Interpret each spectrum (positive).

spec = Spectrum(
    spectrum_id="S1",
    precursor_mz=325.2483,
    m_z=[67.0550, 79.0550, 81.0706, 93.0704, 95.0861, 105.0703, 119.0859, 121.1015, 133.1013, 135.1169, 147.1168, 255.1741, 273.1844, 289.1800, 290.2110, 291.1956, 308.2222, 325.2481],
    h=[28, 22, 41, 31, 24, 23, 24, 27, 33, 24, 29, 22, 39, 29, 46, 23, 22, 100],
    annotation=["C5H7+", "C6H7+", "C6H9+", "C7H9+", "C7H11+", "C8H9+", "C9H11+", "C9H13+", "C10H13+", "C10H15+", "C11H15+", "", "", "", "C18H28NO2+ (loss of H2O + NH3)", "", "C18H30NO3+ (loss of NH3)", "C18H33N2O3+ (precursor)"]
)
Tentative composition C18H33N2O3+. This spectrum alone may not be enough to confirm it. Energy setting: 27.5.

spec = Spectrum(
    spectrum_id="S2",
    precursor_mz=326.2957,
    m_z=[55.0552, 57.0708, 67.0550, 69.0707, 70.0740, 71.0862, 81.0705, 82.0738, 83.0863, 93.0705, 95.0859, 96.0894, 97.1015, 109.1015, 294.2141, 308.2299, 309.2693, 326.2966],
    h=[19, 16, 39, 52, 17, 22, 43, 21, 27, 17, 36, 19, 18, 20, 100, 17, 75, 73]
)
Neutral losses: NH3 to 309.2693. Small ions: 109.1015 C8H13+, 97.1015 C7H13+, 95.0859 C7H11+, 93.0705 C7H9+, 81.0705 C6H9+, 71.0862 C5H11+. Formula: undetermined. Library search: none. Energy setting: 27.5.

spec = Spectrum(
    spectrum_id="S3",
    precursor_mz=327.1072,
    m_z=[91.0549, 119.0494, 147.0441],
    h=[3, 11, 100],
    annotation=["", "C8H7O+", "C9H7O2+"]
)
[M+H]+ of C15H18O8; probably Coumaroyl Hexoside, O=C(C=Cc1ccc(O)cc1)OC1OC(CO)C(O)C(O)C1O or a near isomer. Class: Cinnamic acids and derivatives. Energy setting: 27.5.
Possible structures for C15H18O8 [M+H]+ (probability): Coumaroyl Hexoside, O=C(C=Cc1ccc(O)cc1)OC1OC(CO)C(O)C(O)C1O 0.32; O=C(O)C=Cc1ccc(OC2OC(CO)C(O)C(O)C2O)cc1 0.07; O=C(C=Cc1ccccc1O)OC1OC(CO)C(O)C(O)C1O 0.04; O=C(C=Cc1ccc(O)cc1)OCC1OC(O)C(O)C(O)C1O 0.03; O=c1ccc2c(o1)CC(OC1OC(CO)C(O)C(O)C1O)C=C2 0.03; something else 0.51

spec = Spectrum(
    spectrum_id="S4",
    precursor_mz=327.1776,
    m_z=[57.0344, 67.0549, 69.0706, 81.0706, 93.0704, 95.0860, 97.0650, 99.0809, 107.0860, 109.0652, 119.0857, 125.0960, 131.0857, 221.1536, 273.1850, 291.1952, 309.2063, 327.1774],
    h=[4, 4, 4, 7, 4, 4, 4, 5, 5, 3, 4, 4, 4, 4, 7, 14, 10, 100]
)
Small ions: 131.0857 C10H11+, 125.0960 C8H13O+, 119.0857 C9H11+, 109.0652 C7H9O+, 107.0860 C8H11+, 99.0809 C6H11O+, 97.0650 C6H9O+, 95.0860 C7H11+, 93.0704 C7H9+, 81.0706 C6H9+, 67.0549 C5H7+. Formula: undetermined. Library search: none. Energy setting: 27.5.

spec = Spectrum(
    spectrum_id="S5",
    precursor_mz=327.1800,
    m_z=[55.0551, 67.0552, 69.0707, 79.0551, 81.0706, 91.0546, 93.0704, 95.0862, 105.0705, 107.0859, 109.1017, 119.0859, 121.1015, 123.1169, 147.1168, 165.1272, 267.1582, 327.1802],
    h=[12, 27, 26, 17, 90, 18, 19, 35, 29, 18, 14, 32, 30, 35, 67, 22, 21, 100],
    annotation=["C4H7+", "C5H7+", "C5H9+", "C6H7+", "C6H9+", "C7H7+", "C7H9+", "C7H11+", "C8H9+", "C8H11+", "C8H13+", "C9H11+", "C9H13+", "C9H15+", "C11H15+", "C11H17O+", "", "C17H27O6+ (precursor)"]
)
Likely formula C17H26O6 ([M+H]+, ion C17H27O6+). Energy setting: 27.5.

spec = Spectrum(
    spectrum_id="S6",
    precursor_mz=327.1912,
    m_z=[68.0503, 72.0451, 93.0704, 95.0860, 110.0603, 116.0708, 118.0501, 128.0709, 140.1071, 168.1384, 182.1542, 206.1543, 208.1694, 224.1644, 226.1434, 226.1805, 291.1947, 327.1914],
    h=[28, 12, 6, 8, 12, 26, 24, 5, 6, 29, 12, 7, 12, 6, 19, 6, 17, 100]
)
Small ions: 168.1384 C10H18NO+, 140.1071 C8H14NO+, 128.0709 C6H10NO2+, 118.0501 C4H8NO3+, 116.0708 C5H10NO2+, 110.0603 C6H8NO+, 95.0860 C7H11+, 93.0704 C7H9+. Formula: undetermined. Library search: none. Energy setting: 27.5.

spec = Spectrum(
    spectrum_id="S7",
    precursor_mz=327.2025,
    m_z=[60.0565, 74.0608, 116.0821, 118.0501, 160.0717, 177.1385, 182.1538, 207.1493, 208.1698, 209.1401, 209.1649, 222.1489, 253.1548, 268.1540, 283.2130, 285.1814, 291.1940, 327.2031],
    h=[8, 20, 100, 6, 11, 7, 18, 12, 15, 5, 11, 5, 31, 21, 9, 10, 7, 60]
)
Small ions: 118.0501 C4H8NO3+, 116.0821 C4H10N3O+. Candidate ion formulas, none certain: C15H27N4O4+, score 0.44. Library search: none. Energy setting: 27.5.

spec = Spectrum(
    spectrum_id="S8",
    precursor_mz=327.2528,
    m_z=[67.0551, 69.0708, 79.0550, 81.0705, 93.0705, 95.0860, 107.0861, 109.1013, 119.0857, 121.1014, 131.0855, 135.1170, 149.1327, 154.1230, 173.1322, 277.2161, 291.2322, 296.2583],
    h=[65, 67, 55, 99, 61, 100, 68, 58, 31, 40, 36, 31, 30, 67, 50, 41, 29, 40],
    annotation=["C5H7+", "C5H9+", "C6H7+", "C6H9+", "C7H9+", "C7H11+", "C8H11+", "C8H13+", "C9H11+", "C9H13+", "C10H11+", "C10H15+", "C11H17+", "", "C13H17+", "C18H29O2+ (loss of CH6O2)", "C19H31O2+ (loss of 2 H2O)", ""]
)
Likely formula C19H34O4 ([M+H]+, ion C19H35O4+). Energy setting: 27.5.

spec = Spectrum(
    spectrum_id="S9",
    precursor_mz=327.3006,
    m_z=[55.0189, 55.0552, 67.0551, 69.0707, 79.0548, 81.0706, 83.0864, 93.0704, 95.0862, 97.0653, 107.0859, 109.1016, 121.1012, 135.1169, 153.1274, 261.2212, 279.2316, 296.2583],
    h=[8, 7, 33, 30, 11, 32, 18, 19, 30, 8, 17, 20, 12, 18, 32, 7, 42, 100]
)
Neutral losses: CH5N to 296.2583. Small ions: 153.1274 C10H17O+, 135.1169 C10H15+, 121.1012 C9H13+, 109.1016 C8H13+, 107.0859 C8H11+, 97.0653 C6H9O+, 95.0862 C7H11+, 93.0704 C7H9+, 81.0706 C6H9+, 79.0548 C6H7+. Formula: undetermined. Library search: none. Energy setting: 27.5.

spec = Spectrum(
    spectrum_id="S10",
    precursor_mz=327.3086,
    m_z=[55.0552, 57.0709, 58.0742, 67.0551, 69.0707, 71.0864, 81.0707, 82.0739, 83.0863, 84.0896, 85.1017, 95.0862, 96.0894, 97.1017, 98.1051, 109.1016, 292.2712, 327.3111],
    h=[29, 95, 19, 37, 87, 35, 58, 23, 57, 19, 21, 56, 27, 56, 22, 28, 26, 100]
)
Neutral losses: H2O + NH3 to 292.2712. Small ions: 109.1016 C8H13+, 97.1017 C7H13+, 95.0862 C7H11+, 85.1017 C6H13+. Formula: undetermined. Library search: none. Energy setting: 27.5.

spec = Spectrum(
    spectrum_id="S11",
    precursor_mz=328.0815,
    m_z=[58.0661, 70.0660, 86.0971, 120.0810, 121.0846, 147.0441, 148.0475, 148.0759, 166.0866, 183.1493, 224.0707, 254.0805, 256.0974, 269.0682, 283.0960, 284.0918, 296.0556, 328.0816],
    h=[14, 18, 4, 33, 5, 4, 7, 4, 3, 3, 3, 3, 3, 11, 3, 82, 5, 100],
    annotation=["", "", "", "", "", "C9H7O2+", "", "C9H10NO+", "", "", "", "", "", "C15H11NO4+•", "", "C16H14NO4+ (loss of CO2)", "C16H10NO5+ (loss of CH4O)", "C17H14NO6+ (precursor)"]
)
Tentative composition C17H14NO6+. Energy setting: 27.5.

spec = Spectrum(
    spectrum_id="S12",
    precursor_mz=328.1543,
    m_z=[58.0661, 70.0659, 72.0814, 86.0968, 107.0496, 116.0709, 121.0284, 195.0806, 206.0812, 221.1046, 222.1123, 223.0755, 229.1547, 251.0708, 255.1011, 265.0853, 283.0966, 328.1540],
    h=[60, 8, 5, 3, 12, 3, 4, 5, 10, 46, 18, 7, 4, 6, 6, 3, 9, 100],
    annotation=["C3H8N+", "C4H8N+", "C4H10N+", "C5H12N+", "C7H7O+", "C5H10NO2+", "C7H5O2+", "C14H11O+", "C11H12NO3+", "C12H15NO3+•", "C12H16NO3+", "C15H11O2+", "", "C16H11O3+ (loss of C3H11NO)", "C16H15O3+ (loss of C3H7NO)", "", "C17H15O4+ (loss of C2H7N)", "C19H22NO4+ (precursor)"]
)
Likely formula C19H22NO4 ([M]+, ion C19H22NO4+). Energy setting: 27.5.

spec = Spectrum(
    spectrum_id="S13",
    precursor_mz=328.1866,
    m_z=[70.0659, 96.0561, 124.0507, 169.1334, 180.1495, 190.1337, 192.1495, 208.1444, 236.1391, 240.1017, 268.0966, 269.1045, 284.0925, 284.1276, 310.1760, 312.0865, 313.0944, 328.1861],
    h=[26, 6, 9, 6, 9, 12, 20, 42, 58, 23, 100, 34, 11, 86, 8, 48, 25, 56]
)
Small ions: 124.0507 C5H6N3O+, 96.0561 C4H6N3+. Formula: undetermined. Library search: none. Energy setting: 27.5.

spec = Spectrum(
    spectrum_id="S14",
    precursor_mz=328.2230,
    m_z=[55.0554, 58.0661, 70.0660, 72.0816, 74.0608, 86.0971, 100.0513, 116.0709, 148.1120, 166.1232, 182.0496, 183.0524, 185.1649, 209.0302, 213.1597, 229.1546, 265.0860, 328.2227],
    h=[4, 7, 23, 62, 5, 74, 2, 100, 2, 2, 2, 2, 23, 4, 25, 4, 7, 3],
    annotation=["", "C3H8N+", "C4H8N+", "C4H10N+", "C3H8NO+", "C5H12N+", "", "C5H10NO2+", "", "", "", "", "C10H21N2O+", "", "C11H21N2O2+", "", "", "C16H30N3O4+ (precursor)"]
)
[M+H]+ of C16H29N3O4; a weak lead is Leu-Val-Pro, CC(C)CC(N)C(=O)NC(C(=O)N1CCCC1C(=O)O)C(C)C or something close to it. Energy setting: 27.5.
Possible structures for C16H29N3O4 [M+H]+ (probability): Ile-Val-Pro, CCC(C)C(N)C(=O)NC(C(=O)N1CCCC1C(=O)O)C(C)C 0.10; Val-Ile-Pro, CCC(C)C(NC(=O)C(N)C(C)C)C(=O)N1CCCC1C(=O)O 0.08; Leu-Val-Pro, CC(C)CC(N)C(=O)NC(C(=O)N1CCCC1C(=O)O)C(C)C 0.06; Val-Leu-Pro, CC(C)CC(NC(=O)C(N)C(C)C)C(=O)N1CCCC1C(=O)O 0.04; something else 0.72

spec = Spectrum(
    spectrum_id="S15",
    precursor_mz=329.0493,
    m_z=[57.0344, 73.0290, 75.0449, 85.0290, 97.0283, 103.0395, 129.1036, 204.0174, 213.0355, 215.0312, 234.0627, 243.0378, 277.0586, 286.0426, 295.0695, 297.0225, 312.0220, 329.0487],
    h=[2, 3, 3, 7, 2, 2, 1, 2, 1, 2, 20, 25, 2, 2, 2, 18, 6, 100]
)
Neutral losses: CH4O to 297.0225. Small ions: 103.0395 C4H7O3+, 97.0283 C5H5O2+, 85.0290 C4H5O2+, 73.0290 C3H5O2+. Formula: undetermined. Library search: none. Energy setting: 27.5.

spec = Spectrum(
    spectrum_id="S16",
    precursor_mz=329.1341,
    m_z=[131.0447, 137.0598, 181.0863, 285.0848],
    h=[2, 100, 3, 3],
    annotation=["", "C8H9O2+", "", ""]
)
Tentative composition C14H21N2O7+. Energy setting: 27.5.

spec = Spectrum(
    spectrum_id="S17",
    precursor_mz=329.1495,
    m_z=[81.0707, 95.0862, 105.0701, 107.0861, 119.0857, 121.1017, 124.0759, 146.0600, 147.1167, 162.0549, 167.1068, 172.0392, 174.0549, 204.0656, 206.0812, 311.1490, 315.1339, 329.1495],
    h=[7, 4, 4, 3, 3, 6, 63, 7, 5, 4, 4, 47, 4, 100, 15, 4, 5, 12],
    annotation=["C6H9+", "", "C8H9+", "", "", "C9H13+", "C7H10NO+", "C9H8NO+", "C11H15+", "", "", "C10H6NO2+", "", "C11H10NO3+", "C11H12NO3+", "", "C17H19N2O4+ (loss of CH2)", "C18H21N2O4+ (precursor)"]
)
Likely formula C18H20N2O4 ([M+H]+, ion C18H21N2O4+). Energy setting: 27.5.

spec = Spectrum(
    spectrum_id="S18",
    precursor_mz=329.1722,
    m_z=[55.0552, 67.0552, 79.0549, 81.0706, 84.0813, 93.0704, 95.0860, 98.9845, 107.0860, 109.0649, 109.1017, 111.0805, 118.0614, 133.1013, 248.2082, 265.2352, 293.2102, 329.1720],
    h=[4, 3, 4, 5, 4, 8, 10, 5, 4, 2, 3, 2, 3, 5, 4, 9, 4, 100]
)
Small ions: 133.1013 C10H13+, 111.0805 C7H11O+, 109.1017 C8H13+, 109.0649 C7H9O+, 107.0860 C8H11+, 95.0860 C7H11+, 93.0704 C7H9+, 84.0813 C5H10N+, 81.0706 C6H9+, 79.0549 C6H7+. Formula: undetermined. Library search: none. Energy setting: 27.5.

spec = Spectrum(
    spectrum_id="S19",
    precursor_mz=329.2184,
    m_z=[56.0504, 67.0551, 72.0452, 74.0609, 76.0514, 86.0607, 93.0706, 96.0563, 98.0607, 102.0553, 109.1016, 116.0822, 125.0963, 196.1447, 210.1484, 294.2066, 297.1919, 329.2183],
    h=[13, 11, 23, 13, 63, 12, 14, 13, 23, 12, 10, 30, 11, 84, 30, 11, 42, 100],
    annotation=["C3H6N+", "C5H7+", "C3H6NO+", "C3H8NO+", "", "C4H8NO+", "C7H9+", "C4H6N3+", "C5H8NO+", "C4H8NO2+", "C8H13+", "C4H10N3O+", "C8H13O+", "C10H18N3O+", "C12H20NO2+", "", "C14H25N4O3+ (loss of CH4O)", "C15H29N4O4+ (precursor)"]
)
Tentative composition C15H29N4O4+. Energy setting: 27.5.
Possible structures for C15H28N4O4 [M+H]+ (probability): Peramivir, CCC(CC)C(NC(C)=O)C1C(NC(=N)N)CC(C(=O)O)C1O 0.25; something else 0.75

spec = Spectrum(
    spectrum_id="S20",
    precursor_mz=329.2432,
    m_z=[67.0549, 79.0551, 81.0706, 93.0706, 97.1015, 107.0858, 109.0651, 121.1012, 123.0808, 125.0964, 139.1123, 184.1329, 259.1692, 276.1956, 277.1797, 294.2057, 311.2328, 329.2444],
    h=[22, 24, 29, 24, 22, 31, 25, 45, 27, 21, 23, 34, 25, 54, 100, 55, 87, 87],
    annotation=["C5H7+", "C6H7+", "C6H9+", "C7H9+", "C7H13+", "C8H11+", "C7H9O+", "C9H13+", "C8H11O+", "C8H13O+", "C9H15O+", "C10H18NO2+", "", "C17H26NO2+ (loss of 2 H2O + NH3)", "", "", "C17H31N2O3+ (loss of H2O)", "C17H33N2O4+ (precursor)"]
)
Tentative composition C17H33N2O4+. Energy setting: 27.5.

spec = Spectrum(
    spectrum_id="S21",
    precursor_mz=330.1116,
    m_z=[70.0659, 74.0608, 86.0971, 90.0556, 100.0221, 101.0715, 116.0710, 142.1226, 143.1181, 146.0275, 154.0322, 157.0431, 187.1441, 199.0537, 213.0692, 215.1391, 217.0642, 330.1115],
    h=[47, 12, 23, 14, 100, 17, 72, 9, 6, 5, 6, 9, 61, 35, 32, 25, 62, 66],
    annotation=["C4H8N+", "C3H8NO+", "C5H12N+", "C3H8NO2+", "C4H6NS+", "C4H9N2O+", "C5H10NO2+", "C8H16NO+", "C7H15N2O+", "C5H8NO2S+", "C7H8NOS+", "C6H9N2OS+", "", "C8H11N2O2S+", "C9H13N2O2S+", "C10H19N2O3+", "C8H13N2O3S+", "C13H20N3O5S+ (precursor)"]
)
Tentative composition C13H20N3O5S+. Energy setting: 27.5.

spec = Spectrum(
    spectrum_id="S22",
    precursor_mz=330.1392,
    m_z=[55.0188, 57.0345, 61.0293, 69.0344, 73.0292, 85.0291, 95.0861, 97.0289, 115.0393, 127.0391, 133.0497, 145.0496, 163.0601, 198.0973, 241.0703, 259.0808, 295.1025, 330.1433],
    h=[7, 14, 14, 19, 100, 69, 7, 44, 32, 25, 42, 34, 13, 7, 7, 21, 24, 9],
    annotation=["C3H3O+", "C3H5O+", "C2H5O2+", "C4H5O+", "C3H5O2+", "C4H5O2+", "C7H11+", "C5H5O2+", "C5H7O3+", "C6H7O3+", "C5H9O4+", "C6H9O4+", "C6H11O5+", "C6H16NO6+", "C11H13O6+ (loss of H11NO4)", "C11H15O7+ (loss of H9NO3)", "C11H19O9+ (loss of H2O + NH3)", "C11H24NO10+ (precursor)"]
)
[M+NH4]+ of C11H20O10; a weak lead is Glcp-(1<->1)-Xylp, OCC1OC(OC2OCC(O)C(O)C2O)C(O)C(O)C1O or something close to it. Class: Organooxygen compounds. Energy setting: 27.5.
Possible structures for C11H20O10 [M+NH4]+ (probability): Vicianose, OC1COC(OCC2OC(O)C(O)C(O)C2O)C(O)C1O 0.14; Glcp-(1<->1)-Xylp, OCC1OC(OC2OCC(O)C(O)C2O)C(O)C(O)C1O 0.07; Galactose-beta-1,4-xylose, OCC1OC(OC2COC(O)C(O)C2O)C(O)C(O)C1O 0.07; sambubiose, OCC1OC(O)C(OC2OCC(O)C(O)C2O)C(O)C1O 0.04; beta-Gal-(1->3)-Ara, OCC1OC(OC2C(O)COC(O)C2O)C(O)C(O)C1O 0.04; something else 0.64

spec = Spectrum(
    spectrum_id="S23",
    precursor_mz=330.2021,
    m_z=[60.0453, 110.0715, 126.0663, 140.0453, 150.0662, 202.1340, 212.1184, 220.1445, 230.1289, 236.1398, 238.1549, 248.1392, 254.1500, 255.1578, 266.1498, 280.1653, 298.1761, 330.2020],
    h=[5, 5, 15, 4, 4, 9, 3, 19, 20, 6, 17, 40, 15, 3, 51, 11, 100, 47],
    annotation=["C2H6NO+", "C5H8N3+", "C5H8N3O+", "", "C7H8N3O+", "C12H16N3+", "", "C12H18N3O+", "C13H16N3O+", "C12H18N3O2+ (loss of C3H10O3)", "C12H20N3O2+ (loss of C3H8O3)", "C13H18N3O2+ (loss of C2H10O3)", "C12H20N3O3+ (loss of C3H8O2)", "", "C13H20N3O3+ (loss of C2H8O2)", "C14H22N3O3+ (loss of CH6O2)", "C14H24N3O4+ (loss of CH4O)", "C15H28N3O5+ (precursor)"]
)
Likely formula C15H27N3O5 ([M+H]+, ion C15H28N3O5+). Energy setting: 27.5.

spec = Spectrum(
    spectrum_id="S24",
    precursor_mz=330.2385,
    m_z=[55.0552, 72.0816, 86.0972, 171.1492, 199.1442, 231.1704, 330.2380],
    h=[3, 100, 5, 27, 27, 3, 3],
    annotation=["", "C4H10N+", "C5H12N+", "C9H19N2O+", "C10H19N2O2+", "", "C16H32N3O4+ (precursor)"]
)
Likely formula C16H31N3O4 ([M+H]+, ion C16H32N3O4+). Energy setting: 27.5.
Possible structures for C16H31N3O4 [M+H]+ (probability): Val-Val-Leu, CC(C)CC(NC(=O)C(NC(=O)C(N)C(C)C)C(C)C)C(=O)O 0.29; Val-Val-Ile, CCC(C)C(NC(=O)C(NC(=O)C(N)C(C)C)C(C)C)C(=O)O 0.18; something else 0.53

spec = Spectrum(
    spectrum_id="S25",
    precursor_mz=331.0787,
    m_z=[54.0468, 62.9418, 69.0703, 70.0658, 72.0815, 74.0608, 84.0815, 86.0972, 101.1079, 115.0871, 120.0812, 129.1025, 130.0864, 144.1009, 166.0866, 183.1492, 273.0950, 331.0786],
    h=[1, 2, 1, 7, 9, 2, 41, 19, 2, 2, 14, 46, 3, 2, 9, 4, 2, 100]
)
Small ions: 166.0866 C9H12NO2+, 130.0864 C6H12NO2+, 129.1025 C6H13N2O+, 120.0812 C8H10N+, 101.1079 C5H13N2+, 86.0972 C5H12N+, 84.0815 C5H10N+. Candidate ion formulas, none certain: C13H19N2O4S2+, score 0.10. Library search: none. Energy setting: 27.5.

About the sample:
Study organism: Astragalus membranaceus
Mass spectrometer: Q Exactive
Study: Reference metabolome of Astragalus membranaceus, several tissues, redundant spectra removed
